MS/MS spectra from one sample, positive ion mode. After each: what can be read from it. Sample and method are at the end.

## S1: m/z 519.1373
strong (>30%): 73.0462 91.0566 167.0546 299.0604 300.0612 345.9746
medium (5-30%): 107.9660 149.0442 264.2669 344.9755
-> Fragments with one fitting formula: 149.0442 C6H5N4O+. No formula scored well. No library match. RT 409 s.

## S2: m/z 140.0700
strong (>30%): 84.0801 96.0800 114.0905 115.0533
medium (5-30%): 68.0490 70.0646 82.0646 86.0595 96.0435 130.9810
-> The ion is C7H10NO2+. Much of the strong signal is not assigned to this ion. RT 409 s.

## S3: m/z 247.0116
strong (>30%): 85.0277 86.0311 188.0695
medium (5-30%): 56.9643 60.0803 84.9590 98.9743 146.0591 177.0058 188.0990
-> Best ion formula, uncertain: C14H3N2O3+. May be an in-source fragment. Much of the strong signal is not assigned to this ion. RT 409 s.

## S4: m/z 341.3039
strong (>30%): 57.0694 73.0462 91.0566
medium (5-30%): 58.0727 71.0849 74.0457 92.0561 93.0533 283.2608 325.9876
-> The ion is C21H41O3+. A better scan would help confirm this. Much of the strong signal is not assigned to this ion. RT 409 s.

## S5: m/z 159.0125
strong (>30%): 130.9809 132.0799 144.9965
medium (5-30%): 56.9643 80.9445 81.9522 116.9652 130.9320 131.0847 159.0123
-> Mass differences fit C2H4 to 130.9809, C3H6 to 116.9652. No formula scored well. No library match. RT 408 s.

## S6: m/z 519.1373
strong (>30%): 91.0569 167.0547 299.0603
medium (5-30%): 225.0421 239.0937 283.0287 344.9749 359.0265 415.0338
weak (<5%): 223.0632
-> Reads as siloxane background ion. (p = 0.95). RT 408 s.

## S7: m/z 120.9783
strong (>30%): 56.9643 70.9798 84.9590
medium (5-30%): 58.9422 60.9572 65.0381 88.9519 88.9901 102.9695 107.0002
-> Mass differences fit CH4O to 88.9519, C2H4O2 to 60.9572. No formula scored well. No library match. RT 408 s.

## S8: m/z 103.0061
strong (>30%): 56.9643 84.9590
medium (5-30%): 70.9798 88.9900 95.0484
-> Reads as inorganic or metal-containing ion. (p = 0.80). RT 408 s.

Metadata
Organism: Homo sapiens
Mass spectrometer: Orbitrap Fusion Lumos
Extract: cold ethanol protein precipitation
Method: C18 HSS T3, positive mode
Material: plasma (NIST SRM 1950)
Dataset: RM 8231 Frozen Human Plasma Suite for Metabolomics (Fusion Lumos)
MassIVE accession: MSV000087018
